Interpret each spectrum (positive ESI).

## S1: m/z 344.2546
70.0655 = 25
72.0811 = 519 "C4H10N+"
73.0844 = 26
86.0965 = 999 "C5H12N+"
87.0997 = 62
132.1021 = 40
185.1651 = 709 "C10H21N2O+"
186.1685 = 91
199.1809 = 61 "C11H23N2O+"
204.0633 = 44
213.1599 = 306 "C11H21N2O2+"
214.1633 = 44
231.1701 = 37
245.1857 = 74 "C12H25N2O3+"
Result: [M+H]+ of C17H33N3O4; a weak lead is Val-Leu-Ile, CCC(C)C(NC(=O)C(CC(C)C)NC(=O)C(N)C(C)C)C(=O)O or something close to it. Likely class: Polypeptides. RT = 2.5 min.
Structure candidates for C17H33N3O4 [M+H]+, most likely first: Val-Ile-Ile, CCC(C)C(NC(=O)C(NC(=O)C(N)C(C)C)C(C)CC)C(=O)O 6%; Val-Ile-Leu, CCC(C)C(NC(=O)C(N)C(C)C)C(=O)NC(CC(C)C)C(=O)O 4%; Val-Leu-Ile, CCC(C)C(NC(=O)C(CC(C)C)NC(=O)C(N)C(C)C)C(=O)O 3%; other 87%

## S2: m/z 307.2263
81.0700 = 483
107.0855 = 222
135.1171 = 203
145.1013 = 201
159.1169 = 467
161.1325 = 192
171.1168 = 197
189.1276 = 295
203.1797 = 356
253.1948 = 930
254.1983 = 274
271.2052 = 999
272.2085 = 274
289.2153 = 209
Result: Losses from the precursor: H2O to 289.2153, 2 H2O to 271.2052, 3 H2O to 253.1948. Fragments with one fitting formula: 161.1325 C12H17+, 159.1169 C12H15+, 145.1013 C11H13+, 135.1171 C10H15+, 107.0855 C8H11+, 81.0700 C6H9+. No formula scored well. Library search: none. RT = 2.5 min

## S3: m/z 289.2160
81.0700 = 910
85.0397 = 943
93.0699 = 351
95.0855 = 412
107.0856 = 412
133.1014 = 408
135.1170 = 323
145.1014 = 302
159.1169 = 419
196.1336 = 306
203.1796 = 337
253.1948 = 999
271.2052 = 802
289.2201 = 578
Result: Losses from the precursor: H2O to 271.2052, 2 H2O to 253.1948. Fragments with one fitting formula: 159.1169 C12H15+, 145.1014 C11H13+, 135.1170 C10H15+, 133.1014 C10H13+, 107.0856 C8H11+, 95.0855 C7H11+, 93.0699 C7H9+, 85.0397 C3H5N2O+, 81.0700 C6H9+. No formula scored well. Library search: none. RT = 2.5 min

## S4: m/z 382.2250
70.0655 = 514
72.0811 = 372
84.0810 = 260
86.0965 = 874
110.0715 = 380
116.0708 = 243
120.0809 = 460
265.1584 = 999 "C19H21O+"
283.1686 = 484 "C19H23O2+"
311.1686 = 421
329.1796 = 442
331.2260 = 370
347.1911 = 633
347.2267 = 247
Result: Tentative composition C20H32NO6+. This scan alone may not settle the call. RT = 2.5 min

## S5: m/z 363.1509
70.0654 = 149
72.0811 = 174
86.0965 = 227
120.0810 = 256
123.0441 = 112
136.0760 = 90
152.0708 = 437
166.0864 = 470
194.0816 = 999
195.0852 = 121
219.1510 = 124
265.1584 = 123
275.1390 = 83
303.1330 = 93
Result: Fragments with one fitting formula: 120.0810 C8H10N+, 86.0965 C5H12N+, 72.0811 C4H10N+, 70.0654 C4H8N+. Possible markers: 120.0810 (phenylalanine immonium), 86.0965 (leucine or isoleucine immonium). No formula scored well. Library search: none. RT = 2.5 min

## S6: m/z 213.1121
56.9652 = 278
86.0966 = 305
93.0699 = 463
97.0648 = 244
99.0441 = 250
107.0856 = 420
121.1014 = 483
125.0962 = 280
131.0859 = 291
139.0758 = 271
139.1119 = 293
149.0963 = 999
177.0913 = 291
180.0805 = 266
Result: Losses from the precursor: 2 H2O to 177.0913, CH2O2 + H2O to 149.0963, C2H2O3 to 139.1119. Fragments with one fitting formula: 107.0856 C8H11+, 93.0699 C7H9+. No formula scored well. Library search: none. RT = 2.5 min

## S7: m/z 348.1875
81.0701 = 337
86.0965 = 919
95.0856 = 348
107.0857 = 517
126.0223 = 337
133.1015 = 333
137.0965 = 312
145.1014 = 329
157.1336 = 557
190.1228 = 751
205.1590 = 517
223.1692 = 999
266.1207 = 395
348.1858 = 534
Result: Fragments with one fitting formula: 145.1014 C11H13+, 133.1015 C10H13+, 107.0857 C8H11+, 95.0856 C7H11+, 86.0965 C5H12N+, 81.0701 C6H9+. Possible markers: 86.0965 (leucine or isoleucine immonium). No formula scored well. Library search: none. RT = 2.5 min

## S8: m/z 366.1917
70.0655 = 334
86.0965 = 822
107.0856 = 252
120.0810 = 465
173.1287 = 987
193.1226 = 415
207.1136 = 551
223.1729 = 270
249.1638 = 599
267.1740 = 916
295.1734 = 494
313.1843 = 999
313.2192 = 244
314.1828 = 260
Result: Fragments with one fitting formula: 120.0810 C8H10N+, 107.0856 C8H11+, 86.0965 C5H12N+, 70.0655 C4H8N+. Possible markers: 120.0810 (phenylalanine immonium), 86.0965 (leucine or isoleucine immonium), 70.0655 (proline immonium). No formula scored well. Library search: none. RT = 2.5 min

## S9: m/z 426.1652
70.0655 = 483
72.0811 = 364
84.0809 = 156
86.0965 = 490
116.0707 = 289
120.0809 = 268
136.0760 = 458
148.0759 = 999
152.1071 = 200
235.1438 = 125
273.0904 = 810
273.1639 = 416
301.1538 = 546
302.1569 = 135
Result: Fragments with one fitting formula: 120.0809 C8H10N+, 116.0707 C5H10NO2+, 86.0965 C5H12N+, 84.0809 C5H10N+, 72.0811 C4H10N+, 70.0655 C4H8N+. Possible markers: 120.0809 (phenylalanine immonium), 84.0809 (lysine or pipecolate immonium), 70.0655 (proline immonium). No formula scored well. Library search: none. RT = 2.5 min

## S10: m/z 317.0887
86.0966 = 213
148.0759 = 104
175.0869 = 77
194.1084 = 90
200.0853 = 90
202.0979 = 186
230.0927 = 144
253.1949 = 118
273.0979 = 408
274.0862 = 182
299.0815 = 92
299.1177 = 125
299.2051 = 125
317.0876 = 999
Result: Tentative composition C14H13N4O5+. This spectrum alone may not be enough to confirm it. RT = 2.5 min

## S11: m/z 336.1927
70.0655 = 174 "C4H8N+"
72.0811 = 121 "C4H10N+"
86.0965 = 560 "C5H12N+"
120.0810 = 999 "C8H10N+"
121.0846 = 111
124.0760 = 131 "C7H10NO+"
126.0223 = 123
132.1022 = 107 "C6H14NO2+"
139.1122 = 122 "C9H15O+"
143.1182 = 759 "C7H15N2O+"
156.1382 = 107 "C9H18NO+"
166.0864 = 207 "C9H12NO2+"
177.1025 = 603 "C10H13N2O+"
205.1005 = 134 "C16H13+"
Result: [M+H]+ of C17H25N3O4; a weak lead is Gly-Leu-Phe, CC(C)CC(NC(=O)CN)C(=O)NC(Cc1ccccc1)C(=O)O or something close to it. RT = 2.5 min.
Structure candidates for C17H25N3O4 [M+H]+, most likely first: Gly-Leu-Phe, CC(C)CC(NC(=O)CN)C(=O)NC(Cc1ccccc1)C(=O)O 29%; Gly-Phe-Leu, CC(C)CC(NC(=O)C(Cc1ccccc1)NC(=O)CN)C(=O)O 5%; Gly-Phe-Ile, CCC(C)C(NC(=O)C(Cc1ccccc1)NC(=O)CN)C(=O)O 5%; Gly-Ile-Phe, CCC(C)C(NC(=O)CN)C(=O)NC(Cc1ccccc1)C(=O)O 5%; other 56%

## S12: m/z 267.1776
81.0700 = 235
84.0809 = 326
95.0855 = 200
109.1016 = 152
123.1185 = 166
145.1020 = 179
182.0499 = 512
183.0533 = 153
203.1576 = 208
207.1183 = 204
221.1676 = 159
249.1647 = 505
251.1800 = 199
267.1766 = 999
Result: Tentative composition C15H24NO3+. What was isolated is the M+1 isotope of that ion. RT = 2.5 min

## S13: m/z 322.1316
81.0701 = 54 "C6H9+"
86.0965 = 74 "C5H12N+"
93.0699 = 51 "C7H9+"
107.0856 = 173 "C8H11+"
123.1171 = 81 "C9H15+"
126.0222 = 274 "C2H8NO3S+"
133.1015 = 165 "C10H13+"
151.1119 = 883 "C10H15O+"
152.1153 = 118
164.0707 = 73 "C9H10NO2+"
179.1069 = 999 "C11H15O2+"
180.1104 = 144
182.0813 = 64 "C9H12NO3+"
304.1207 = 208 "C13H22NO5S+"
Result: Tentative composition C13H24NO6S+. RT = 2.6 min

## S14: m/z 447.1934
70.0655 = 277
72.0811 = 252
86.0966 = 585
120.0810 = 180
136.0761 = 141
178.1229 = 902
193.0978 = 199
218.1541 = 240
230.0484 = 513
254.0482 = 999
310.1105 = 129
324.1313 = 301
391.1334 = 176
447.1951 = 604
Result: Losses from the precursor: C4H8 to 391.1334. Fragments with one fitting formula: 120.0810 C8H10N+, 86.0966 C5H12N+, 72.0811 C4H10N+, 70.0655 C4H8N+. Possible markers: 120.0810 (phenylalanine immonium), 86.0966 (leucine or isoleucine immonium), 70.0655 (proline immonium). Formula candidates: C23H31N2O5S+ (score 0.11, explains 100%). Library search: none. RT = 2.6 min

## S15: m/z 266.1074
81.0700 = 105 "C6H9+"
84.0809 = 157 "C5H10N+"
95.0856 = 92 "C7H11+"
119.0871 = 77
120.0811 = 120 "C8H10N+"
182.0499 = 999 "C6H8N5S+"
194.0529 = 84
203.1576 = 83
207.1415 = 91
231.0735 = 124
234.1492 = 278
248.0964 = 389 "C11H14N5S+"
249.1676 = 120
266.1070 = 878 "C11H16N5OS+ (precursor)"
Result: [M+H]+ of C11H15N5OS; best candidate, uncertain: CSc1nc(NCC=C(C)CO)c2[nH]cnc2n1. Likely class: Imidazopyrimidines. RT = 2.6 min.
Structure candidates for C11H15N5OS [M+H]+, most likely first: CSc1nc(NCC=C(C)CO)c2[nH]cnc2n1 68%; other 32%

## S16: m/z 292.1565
69.0702 = 93 "C5H9+"
81.0701 = 100 "C6H9+"
83.0857 = 136 "C6H11+"
86.0965 = 88 "C5H12N+"
93.0700 = 126 "C7H9+"
95.0855 = 79 "C7H11+"
107.0856 = 126 "C8H11+"
109.1015 = 72 "C8H13+"
121.1013 = 95
123.1170 = 75 "C9H15+"
126.0222 = 999 "C2H8NO3S+"
149.1327 = 157 "C11H17+"
167.1430 = 127 "C11H19O+"
292.1573 = 279 "C13H26NO4S+ (precursor)"
Result: A weak lead: FA 11:1 amide of taurine, C13H25NO4S, [M+H]+. RT = 2.6 min

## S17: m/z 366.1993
70.0654 = 104 "C4H8N+"
72.0811 = 174 "C4H10N+"
86.0965 = 576 "C5H12N+"
87.0553 = 103 "C3H7N2O+"
110.0714 = 88 "C5H8N3+"
120.0809 = 268 "C8H10N+"
136.0760 = 101 "C8H10NO+"
166.0865 = 111 "C9H12NO2+"
173.1286 = 999 "C8H17N2O2+"
174.1323 = 89
201.1241 = 246 "C9H17N2O3+"
207.1137 = 123 "C11H15N2O2+"
313.1839 = 94
331.1952 = 132
Result: [M+H]+ of C18H27N3O5; a weak lead is Ser-Leu-Phe, CC(C)CC(NC(=O)C(N)CO)C(=O)NC(Cc1ccccc1)C(=O)O or something close to it. Likely class: Polypeptides. RT = 2.6 min.
Structure candidates for C18H27N3O5 [M+H]+, most likely first: Ser-Ile-Phe, CCC(C)C(NC(=O)C(N)CO)C(=O)NC(Cc1ccccc1)C(=O)O 23%; Ser-Leu-Phe, CC(C)CC(NC(=O)C(N)CO)C(=O)NC(Cc1ccccc1)C(=O)O 13%; other 64%

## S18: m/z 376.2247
70.0655 = 700 "C4H8N+"
72.0811 = 338 "C4H10N+"
86.0966 = 999 "C5H12N+"
120.0810 = 384 "C8H10N+"
126.0222 = 120
172.1155 = 129
183.1496 = 225 "C10H19N2O+"
185.1652 = 441 "C10H21N2O+"
213.1601 = 160 "C11H21N2O2+"
217.1366 = 392
229.1549 = 152 "C11H21N2O3+"
244.0953 = 159 "C14H14NO3+"
245.1338 = 122 "C19H17+"
257.1031 = 312 "C15H15NO3+•"
Result: C20H30N3O4+; most likely C20H29N3O4 as [M+H]+. No structure assigned. RT = 2.6 min

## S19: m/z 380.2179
70.0655 = 242 "C4H8N+"
72.0811 = 312 "C4H10N+"
81.0700 = 166 "C6H9+"
84.0810 = 147 "C5H10N+"
86.0965 = 763 "C5H12N+"
101.0710 = 175 "C4H9N2O+"
107.0868 = 136 "C8H11+"
110.0714 = 154 "C5H8N3+"
120.0809 = 368 "C8H10N+"
126.0222 = 223
187.1444 = 999 "C9H19N2O2+"
215.1392 = 272 "C10H19N2O3+"
221.1327 = 185 "C17H17+"
345.2065 = 133 "C19H27N3O3+•"
Result: [M+H]+ of C19H29N3O5; a weak lead is Thr-Ile-Phe, CCC(C)C(NC(=O)C(N)C(C)O)C(=O)NC(Cc1ccccc1)C(=O)O or something close to it. Likely class: Polypeptides. RT = 2.6 min.
Structure candidates for C19H29N3O5 [M+H]+, most likely first: Thr-Ile-Phe, CCC(C)C(NC(=O)C(N)C(C)O)C(=O)NC(Cc1ccccc1)C(=O)O 13%; Ile-Thr-Phe, CCC(C)C(N)C(=O)NC(C(=O)NC(Cc1ccccc1)C(=O)O)C(C)O 3%; other 84%

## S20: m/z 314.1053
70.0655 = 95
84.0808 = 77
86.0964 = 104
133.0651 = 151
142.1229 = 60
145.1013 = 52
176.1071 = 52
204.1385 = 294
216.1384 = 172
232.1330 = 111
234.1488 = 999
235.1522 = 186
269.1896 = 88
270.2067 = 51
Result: Losses from the precursor: SO3 to 234.1488. Fragments with one fitting formula: 145.1013 C11H13+, 86.0964 C5H12N+, 84.0808 C5H10N+, 70.0655 C4H8N+. Formula candidates: C14H20NO5S+ (score 0.37, explains 72%). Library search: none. RT = 2.6 min

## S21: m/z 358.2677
69.0702 = 33
70.0654 = 46 "C4H8N+"
72.0810 = 45 "C4H10N+"
86.0965 = 999 "C5H12N+"
87.0997 = 58
189.1276 = 30
199.1808 = 445 "C11H23N2O+"
200.1842 = 75
217.1220 = 43
227.1755 = 158 "C12H23N2O2+"
245.1859 = 42 "C12H25N2O3+"
269.1891 = 34
287.1994 = 35
342.1364 = 30
Result: C18H36N3O4+; most likely C18H35N3O4 as [M+H]+. No structure assigned. RT = 2.6 min.
Structure candidates for C18H35N3O4 [M+H]+, most likely first: Leu-leu-leu, CC(C)CC(N)C(=O)NC(CC(C)C)C(=O)NC(CC(C)C)C(=O)O 15%; Ile-Ile-Ile, CCC(C)C(N)C(=O)NC(C(=O)NC(C(=O)O)C(C)CC)C(C)CC 4%; other 81%

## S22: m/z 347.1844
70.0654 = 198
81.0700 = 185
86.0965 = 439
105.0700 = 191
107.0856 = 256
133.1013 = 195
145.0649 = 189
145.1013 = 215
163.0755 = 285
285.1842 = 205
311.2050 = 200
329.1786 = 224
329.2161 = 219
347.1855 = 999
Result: Fragments with one fitting formula: 145.1013 C11H13+, 133.1013 C10H13+, 107.0856 C8H11+, 105.0700 C8H9+, 86.0965 C5H12N+, 81.0700 C6H9+, 70.0654 C4H8N+. Possible markers: 86.0965 (leucine or isoleucine immonium), 70.0654 (proline immonium). No formula scored well. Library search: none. RT = 2.6 min

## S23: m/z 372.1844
70.0654 = 179 "C4H8N+"
72.0811 = 124 "C4H10N+"
84.0809 = 101 "C5H10N+"
86.0965 = 393 "C5H12N+"
126.0222 = 181 "C2H8NO3S+"
145.1015 = 116 "C11H13+"
148.0757 = 149 "C9H10NO+"
163.1117 = 306 "C11H15O+"
166.0863 = 999 "C9H12NO2+"
167.0899 = 313
187.1481 = 111 "C14H19+"
229.1587 = 145 "C16H21O+"
247.1688 = 418 "C16H23O2+"
372.1839 = 220 "C18H30NO5S+ (precursor)"
Result: C18H30NO5S+; most likely C18H29NO5S as [M+H]+. No structure assigned. RT = 2.6 min

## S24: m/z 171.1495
55.0548 = 164 "C4H7+"
67.0546 = 210 "C5H7+"
72.0447 = 539 "C3H6NO+"
83.0856 = 210 "C6H11+"
86.0965 = 175 "C5H12N+"
89.0710 = 833 "C3H9N2O+"
93.0701 = 144 "C7H9+"
107.0856 = 120 "C8H11+"
109.1013 = 230 "C8H13+"
122.0193 = 276
130.9684 = 122
148.9773 = 298
150.0144 = 501
171.1492 = 999 "C9H19N2O+ (precursor)"
Result: [M+H]+ of C9H18N2O; best candidate, uncertain: 3-Cyclohexyl-1,1-dimethylurea, CN(C)C(=O)NC1CCCCC1. RT = 2.6 min.
Structure candidates for C9H18N2O [M+H]+, most likely first: 3-Cyclohexyl-1,1-dimethylurea, CN(C)C(=O)NC1CCCCC1 60%; other 40%

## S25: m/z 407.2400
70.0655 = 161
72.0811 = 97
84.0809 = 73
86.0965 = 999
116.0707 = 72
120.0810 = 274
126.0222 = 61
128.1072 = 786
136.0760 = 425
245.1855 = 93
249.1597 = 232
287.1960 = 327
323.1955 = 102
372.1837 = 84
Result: Fragments with one fitting formula: 120.0810 C8H10N+, 116.0707 C5H10NO2+, 86.0965 C5H12N+, 84.0809 C5H10N+, 72.0811 C4H10N+, 70.0655 C4H8N+. Possible markers: 120.0810 (phenylalanine immonium), 86.0965 (leucine or isoleucine immonium), 70.0655 (proline immonium). No formula scored well. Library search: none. RT = 2.6 min

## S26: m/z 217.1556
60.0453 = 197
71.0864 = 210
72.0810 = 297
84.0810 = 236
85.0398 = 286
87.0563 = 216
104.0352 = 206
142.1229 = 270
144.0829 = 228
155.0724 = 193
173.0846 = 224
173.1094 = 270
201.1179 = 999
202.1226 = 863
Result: The ion is C10H21N2O3+. This scan alone may not settle the call. RT = 2.6 min

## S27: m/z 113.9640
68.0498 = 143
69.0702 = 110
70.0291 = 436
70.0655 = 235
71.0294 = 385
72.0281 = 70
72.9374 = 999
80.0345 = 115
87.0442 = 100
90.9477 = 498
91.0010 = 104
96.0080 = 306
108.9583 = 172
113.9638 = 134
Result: Reads as iron adduct ion (FeC2H4NO+). RT = 2.6 min

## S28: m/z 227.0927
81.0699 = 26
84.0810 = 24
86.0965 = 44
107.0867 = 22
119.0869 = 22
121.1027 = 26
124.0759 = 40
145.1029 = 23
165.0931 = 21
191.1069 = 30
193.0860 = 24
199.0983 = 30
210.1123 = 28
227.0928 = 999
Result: Losses from the precursor: CO to 199.0983. Fragments with one fitting formula: 107.0867 C8H11+, 86.0965 C5H12N+, 84.0810 C5H10N+, 81.0699 C6H9+. Possible markers: 86.0965 (leucine or isoleucine immonium), 84.0810 (lysine or pipecolate immonium). No formula scored well. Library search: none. RT = 2.6 min

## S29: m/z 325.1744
83.0856 = 26
126.0915 = 57 "C7H12NO+"
136.0759 = 113 "C8H10NO+"
164.0705 = 999 "C9H10NO2+"
165.0741 = 115
182.0814 = 612 "C9H12NO3+"
183.0848 = 76
Result: Tentative composition C16H25N2O5+. This spectrum alone may not be enough to confirm it. RT = 2.7 min

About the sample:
Source: Mus musculus
MS platform: Q-Exactive
Preparation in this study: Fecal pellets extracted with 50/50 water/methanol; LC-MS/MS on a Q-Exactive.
Study design: Fecal pellets were collected repeatedly over several weeks from male LDLR knockout mice on a high-fat diet. Mice were housed either in a chamber with intermittent hypoxia (IHH) or on the counter in room air, with different exposure durations. The study looks at how the exposure changes the fecal metabolome over time.
Run details: extract: 50/50 water/methanol; time: collection 2; setting: On counter; genotype: LDLR knockout; latitude and longitude as deposited: 32.84 N, 117.26 W; treatment: room air control; material: feces; dose: 4 weeks; cage: 11; medium: high-fat diet
Data set: Mouse Fecal Metabolites
